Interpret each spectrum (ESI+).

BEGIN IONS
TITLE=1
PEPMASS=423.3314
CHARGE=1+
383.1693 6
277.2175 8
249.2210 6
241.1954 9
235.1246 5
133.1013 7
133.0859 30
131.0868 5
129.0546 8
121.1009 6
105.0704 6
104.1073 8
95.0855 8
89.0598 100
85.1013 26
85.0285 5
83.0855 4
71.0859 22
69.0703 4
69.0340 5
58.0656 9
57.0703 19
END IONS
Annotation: [M+H]+ of C22H46O7; a weak lead is CCCCCCCCCCOCCOCCOCCOCCOCCOCCO or something close to it. Class: Organooxygen compounds. Confidence 0.52. RT = 6.4 min.
Peaks: 133.1013: C10H13+ | 133.0859: C6H13O3+ | 129.0546: C6H9O3+ | 121.1009: C9H13+ | 105.0704: C8H9+ | 95.0855: C7H11+ | 89.0598: C4H9O2+ | 85.1013: C6H13+ | 85.0285: C4H5O2+ | 83.0855: C6H11+ | 71.0859: C5H11+ | 69.0703: C5H9+ | 69.0340: C4H5O+ | 57.0703: C4H9+
Possible structures for C22H46O7 [M+H]+ (probability): CCCCCCCCCCOCCOCCOCCOCCOCCOCCO (0.34) | something else (0.66)

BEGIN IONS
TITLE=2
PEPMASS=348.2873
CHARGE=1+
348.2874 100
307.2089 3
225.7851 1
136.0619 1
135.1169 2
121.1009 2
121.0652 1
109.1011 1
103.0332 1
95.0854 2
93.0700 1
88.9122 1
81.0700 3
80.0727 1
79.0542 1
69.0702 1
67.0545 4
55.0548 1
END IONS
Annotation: Fragments with one fitting formula: 136.0619 C5H6N5+, 135.1169 C10H15+, 121.1009 C9H13+, 121.0652 C8H9O+, 109.1011 C8H13+, 95.0854 C7H11+, 93.0700 C7H9+, 81.0700 C6H9+, 79.0542 C6H7+, 69.0702 C5H9+, 67.0545 C5H7+, 55.0548 C4H7+. RT = 6.5 min

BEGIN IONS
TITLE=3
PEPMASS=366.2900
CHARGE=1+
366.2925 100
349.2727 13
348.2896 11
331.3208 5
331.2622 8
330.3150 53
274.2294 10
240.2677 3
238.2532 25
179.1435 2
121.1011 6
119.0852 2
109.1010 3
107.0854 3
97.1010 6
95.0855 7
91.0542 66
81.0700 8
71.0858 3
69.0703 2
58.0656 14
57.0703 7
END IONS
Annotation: Tentative composition C23H41ClN+. Confidence 0.79. RT = 6.7 min.
Peaks: 366.2925: precursor | 330.3150: C23H40N+ loss of HCl | 274.2294: C16H33ClN+ loss of C7H8 | 240.2677: C16H34N+ loss of C7H7Cl | 238.2532: C16H32N+ loss of C7H9Cl | 121.1011: C9H13+ | 109.1010: C8H13+ | 97.1010: C7H13+ | 95.0855: C7H11+ | 91.0542: C7H7+ | 81.0700: C6H9+ | 71.0858: C5H11+ | 58.0656: C3H8N+ | 57.0703: C4H9+

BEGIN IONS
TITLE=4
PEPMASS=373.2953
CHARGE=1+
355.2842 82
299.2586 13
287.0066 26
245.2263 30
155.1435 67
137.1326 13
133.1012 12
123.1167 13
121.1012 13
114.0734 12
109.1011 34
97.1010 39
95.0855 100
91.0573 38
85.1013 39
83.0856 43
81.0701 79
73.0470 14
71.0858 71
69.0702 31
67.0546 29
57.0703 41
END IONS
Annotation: Probably MG 18:1;O, C21H40O5, as [M+H]+. Confidence 0.89. RT = 6.8 min.
Peaks: 355.2842: C21H39O4+ loss of H2O | 299.2586: C18H35O3+ loss of C3H6O2 | 245.2263: C18H29+ loss of C3H12O5 | 155.1435: C10H19O+ | 137.1326: C10H17+ | 133.1012: C10H13+ | 123.1167: C9H15+ | 121.1012: C9H13+ | 109.1011: C8H13+ | 97.1010: C7H13+ | 95.0855: C7H11+ | 85.1013: C6H13+ | 83.0856: C6H11+ | 81.0701: C6H9+ | 71.0858: C5H11+ | 69.0702: C5H9+ | 67.0546: C5H7+ | 57.0703: C4H9+

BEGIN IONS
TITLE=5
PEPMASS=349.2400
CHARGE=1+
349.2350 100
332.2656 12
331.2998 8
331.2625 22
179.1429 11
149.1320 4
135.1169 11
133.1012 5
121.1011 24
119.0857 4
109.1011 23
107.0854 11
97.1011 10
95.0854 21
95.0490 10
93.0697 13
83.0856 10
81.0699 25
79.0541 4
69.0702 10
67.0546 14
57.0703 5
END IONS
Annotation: Tentative formulas, best first: C18H37O4S+ 0.61. Top candidate: [M+H]+ of C18H36O4S. If C18H37O4S+: peaks explained: 179.1429 C12H19O+, 149.1320 C11H17+, 135.1169 C10H15+, 133.1012 C10H13+, 121.1011 C9H13+, 119.0857 C9H11+, 109.1011 C8H13+, 107.0854 C8H11+, 97.1011 C7H13+, 95.0854 C7H11+, 95.0490 C6H7O+, 93.0697 C7H9+, 83.0856 C6H11+, 81.0699 C6H9+, 79.0541 C6H7+, 69.0702 C5H9+, 67.0546 C5H7+, 57.0703 C4H9+. RT = 6.8 min

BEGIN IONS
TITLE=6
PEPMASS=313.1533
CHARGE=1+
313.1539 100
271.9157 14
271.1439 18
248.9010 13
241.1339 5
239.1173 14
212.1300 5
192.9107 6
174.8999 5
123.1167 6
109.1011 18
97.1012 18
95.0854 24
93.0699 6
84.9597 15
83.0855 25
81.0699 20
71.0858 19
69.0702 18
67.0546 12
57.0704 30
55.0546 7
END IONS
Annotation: Neutral losses: C2H2O to 271.1439. Fragments with one fitting formula: 123.1167 C9H15+, 109.1011 C8H13+, 97.1012 C7H13+, 95.0854 C7H11+, 93.0699 C7H9+, 83.0855 C6H11+, 81.0699 C6H9+, 71.0858 C5H11+, 69.0702 C5H9+, 67.0546 C5H7+, 57.0704 C4H9+, 55.0546 C4H7+. Tentative formulas, best first: C18H21N2O3+ 0.10. RT = 6.9 min

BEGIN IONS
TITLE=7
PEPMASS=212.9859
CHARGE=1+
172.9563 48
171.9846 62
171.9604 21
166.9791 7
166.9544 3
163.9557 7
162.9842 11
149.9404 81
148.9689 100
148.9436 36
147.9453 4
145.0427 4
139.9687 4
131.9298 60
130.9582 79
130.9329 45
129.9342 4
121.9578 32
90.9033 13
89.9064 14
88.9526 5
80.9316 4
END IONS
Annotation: Likely inorganic or metal-containing ion. Confidence 0.80. RT = 7.1 min

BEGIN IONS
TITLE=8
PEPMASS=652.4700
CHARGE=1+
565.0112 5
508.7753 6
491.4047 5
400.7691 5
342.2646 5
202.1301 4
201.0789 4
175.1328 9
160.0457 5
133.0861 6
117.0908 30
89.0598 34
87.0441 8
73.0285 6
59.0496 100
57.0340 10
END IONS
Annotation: Fragments with one fitting formula: 133.0861 C6H13O3+, 89.0598 C4H9O2+, 87.0441 C4H7O2+, 73.0285 C3H5O2+, 59.0496 C3H7O+, 57.0340 C3H5O+. RT = 7.1 min

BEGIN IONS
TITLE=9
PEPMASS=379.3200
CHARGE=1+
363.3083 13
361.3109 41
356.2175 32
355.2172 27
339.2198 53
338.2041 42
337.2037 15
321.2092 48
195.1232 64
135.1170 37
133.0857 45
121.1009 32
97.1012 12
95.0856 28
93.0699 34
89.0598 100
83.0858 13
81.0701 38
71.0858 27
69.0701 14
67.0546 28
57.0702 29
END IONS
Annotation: Tentative composition C24H43O3+. Confidence 0.80. RT = 7.2 min.
Peaks: 361.3109: C24H41O2+ loss of H2O | 135.1170: C10H15+ | 121.1009: C9H13+ | 97.1012: C7H13+ | 95.0856: C7H11+ | 93.0699: C7H9+ | 83.0858: C6H11+ | 81.0701: C6H9+ | 71.0858: C5H11+ | 69.0701: C5H9+ | 67.0546: C5H7+ | 57.0702: C4H9+

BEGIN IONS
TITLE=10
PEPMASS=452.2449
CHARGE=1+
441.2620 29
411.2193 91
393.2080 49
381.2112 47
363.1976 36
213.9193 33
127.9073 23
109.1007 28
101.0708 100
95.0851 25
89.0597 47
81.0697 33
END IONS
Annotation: Fragments with one fitting formula: 109.1007 C8H13+, 101.0708 C4H9N2O+, 95.0851 C7H11+, 89.0597 C4H9O2+, 81.0697 C6H9+. RT = 7.6 min

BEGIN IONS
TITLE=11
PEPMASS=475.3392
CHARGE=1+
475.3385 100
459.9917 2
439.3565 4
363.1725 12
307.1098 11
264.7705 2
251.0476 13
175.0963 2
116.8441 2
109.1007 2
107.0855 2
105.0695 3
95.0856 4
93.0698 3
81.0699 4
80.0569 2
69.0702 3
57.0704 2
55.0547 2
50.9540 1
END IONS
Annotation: The ion is C27H48NaO5+. Another ion of the same compound would help confirm this. RT = 7.9 min

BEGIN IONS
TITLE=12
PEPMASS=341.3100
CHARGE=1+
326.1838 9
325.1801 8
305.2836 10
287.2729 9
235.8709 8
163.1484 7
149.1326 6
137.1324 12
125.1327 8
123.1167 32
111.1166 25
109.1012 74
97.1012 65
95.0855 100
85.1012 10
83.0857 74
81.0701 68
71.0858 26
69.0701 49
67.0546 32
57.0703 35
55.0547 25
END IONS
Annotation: Fragments with one fitting formula: 137.1324 C10H17+, 125.1327 C9H17+, 123.1167 C9H15+, 111.1166 C8H15+, 109.1012 C8H13+, 97.1012 C7H13+, 95.0855 C7H11+, 85.1012 C6H13+, 83.0857 C6H11+, 81.0701 C6H9+, 71.0858 C5H11+, 69.0701 C5H9+, 67.0546 C5H7+, 57.0703 C4H9+, 55.0547 C4H7+. RT = 8.0 min

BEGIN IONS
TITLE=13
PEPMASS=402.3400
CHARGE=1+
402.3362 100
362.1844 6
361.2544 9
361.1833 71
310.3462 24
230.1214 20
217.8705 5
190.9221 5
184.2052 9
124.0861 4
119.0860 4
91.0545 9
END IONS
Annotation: Fragments with one fitting formula: 119.0860 C9H11+, 91.0545 C7H7+. RT = 8.1 min

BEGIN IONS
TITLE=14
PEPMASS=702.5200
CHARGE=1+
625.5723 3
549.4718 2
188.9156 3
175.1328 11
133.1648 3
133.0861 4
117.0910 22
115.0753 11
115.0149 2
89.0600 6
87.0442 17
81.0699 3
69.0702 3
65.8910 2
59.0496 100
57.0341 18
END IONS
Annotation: Fragments with one fitting formula: 117.0910 C6H13O2+, 115.0753 C6H11O2+, 89.0600 C4H9O2+, 87.0442 C4H7O2+, 59.0496 C3H7O+, 57.0341 C3H5O+. Tentative formulas, best first: C44H68N3O4+ 0.20. RT = 8.2 min

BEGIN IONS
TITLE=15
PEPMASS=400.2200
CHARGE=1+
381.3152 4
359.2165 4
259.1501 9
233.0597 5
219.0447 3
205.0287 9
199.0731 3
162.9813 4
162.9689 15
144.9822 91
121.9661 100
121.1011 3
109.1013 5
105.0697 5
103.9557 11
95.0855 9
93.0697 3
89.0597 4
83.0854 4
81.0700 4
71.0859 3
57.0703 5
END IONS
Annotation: Fragments with one fitting formula: 109.1013 C8H13+, 105.0697 C8H9+, 95.0855 C7H11+. RT = 8.3 min

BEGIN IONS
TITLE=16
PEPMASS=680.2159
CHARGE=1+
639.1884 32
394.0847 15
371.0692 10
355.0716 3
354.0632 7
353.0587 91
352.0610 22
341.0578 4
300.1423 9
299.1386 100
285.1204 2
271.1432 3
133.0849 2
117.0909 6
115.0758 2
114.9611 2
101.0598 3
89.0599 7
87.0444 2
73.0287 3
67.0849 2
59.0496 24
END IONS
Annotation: Fragments with one fitting formula: 117.0909 C6H13O2+, 89.0599 C4H9O2+, 59.0496 C3H7O+. RT = 8.8 min

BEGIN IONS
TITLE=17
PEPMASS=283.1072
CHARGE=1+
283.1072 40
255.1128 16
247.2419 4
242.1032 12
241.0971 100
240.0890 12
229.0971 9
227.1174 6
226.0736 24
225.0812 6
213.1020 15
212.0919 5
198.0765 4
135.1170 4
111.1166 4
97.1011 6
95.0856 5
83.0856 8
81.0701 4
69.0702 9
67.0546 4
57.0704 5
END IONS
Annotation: Tentative composition C16H15N2O3+. The call may need more than this one scan. Confidence 0.59. RT = 8.8 min.
Peaks: 283.1072: precursor | 255.1128: C15H15N2O2+ loss of CO | 241.0971: C14H13N2O2+ loss of C2H2O | 240.0890: C14H12N2O2+• | 229.0971: C13H13N2O2+ loss of C3H2O | 227.1174: C14H15N2O+ loss of C2O2 | 226.0736: C13H10N2O2+• | 213.1020: C13H13N2O+ loss of C3H2O2 | 81.0701: C6H9+ | 69.0702: C5H9+ | 57.0704: C4H9+

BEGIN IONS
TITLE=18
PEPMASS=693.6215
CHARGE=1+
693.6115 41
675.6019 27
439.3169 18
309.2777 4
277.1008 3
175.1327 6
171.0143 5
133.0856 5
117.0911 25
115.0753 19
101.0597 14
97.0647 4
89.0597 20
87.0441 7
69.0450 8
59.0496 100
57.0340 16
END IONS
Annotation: Tentative formulas, best first: C44H85O3S+ 0.66. Top candidate: [M+H]+ of C44H84O3S. If C44H85O3S+: peaks explained: 175.1327 C9H19O3+, 117.0911 C6H13O2+, 115.0753 C6H11O2+, 101.0597 C5H9O2+, 97.0647 C6H9O+, 87.0441 C4H7O2+, 59.0496 C3H7O+, 57.0340 C3H5O+. RT = 8.9 min

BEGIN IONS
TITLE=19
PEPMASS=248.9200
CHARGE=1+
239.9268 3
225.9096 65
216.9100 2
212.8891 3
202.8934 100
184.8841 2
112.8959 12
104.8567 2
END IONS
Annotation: Likely inorganic or metal-containing ion. Confidence 0.80. RT = 11.1 min

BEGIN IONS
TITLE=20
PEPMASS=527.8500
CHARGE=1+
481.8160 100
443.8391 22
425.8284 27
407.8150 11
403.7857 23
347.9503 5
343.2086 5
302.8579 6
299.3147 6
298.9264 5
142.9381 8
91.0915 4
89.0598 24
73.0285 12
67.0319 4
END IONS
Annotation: Likely inorganic or metal-containing ion. Confidence 0.65. RT = 11.7 min

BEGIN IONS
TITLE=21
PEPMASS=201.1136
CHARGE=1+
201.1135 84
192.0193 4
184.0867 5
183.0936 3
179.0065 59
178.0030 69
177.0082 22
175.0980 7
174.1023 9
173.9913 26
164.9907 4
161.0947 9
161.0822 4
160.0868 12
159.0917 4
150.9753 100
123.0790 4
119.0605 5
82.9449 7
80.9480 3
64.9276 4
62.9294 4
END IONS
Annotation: Tentative composition C11H13N4+. A better scan would help confirm this. Some main peaks are unassigned, so the spectrum may be mixed. RT = 11.7 min

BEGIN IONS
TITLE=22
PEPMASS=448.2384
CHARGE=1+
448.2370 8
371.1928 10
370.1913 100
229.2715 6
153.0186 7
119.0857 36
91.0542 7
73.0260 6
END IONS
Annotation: Likely CC(C)(c1ccccc1)c1cc(-n2nc3ccccc3n2)c(O)c(C(C)(C)c2ccccc2)c1 (C30H29N3O, [M+H]+). Confidence 0.81. RT = 12.5 min.
Peaks: 448.2370: precursor | 370.1913: C24H24N3O+ loss of C6H6 | 119.0857: C9H11+ (piece *C(C)(C)c1ccccc1) | 91.0542: C7H7+
Possible structures for C30H29N3O [M+H]+ (probability): CC(C)(c1ccccc1)c1cc(-n2nc3ccccc3n2)c(O)c(C(C)(C)c2ccccc2)c1 (0.81) | something else (0.19)

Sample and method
Source: Mus musculus
Instrument: Q Exactive
Method: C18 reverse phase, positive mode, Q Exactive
Treatment: control (no sleep deprivation)
Strain: C57BL/6N
Extract: methanol-water (4:1)
Health: healthy
Material: serum
Study: ONR Primary - plasma
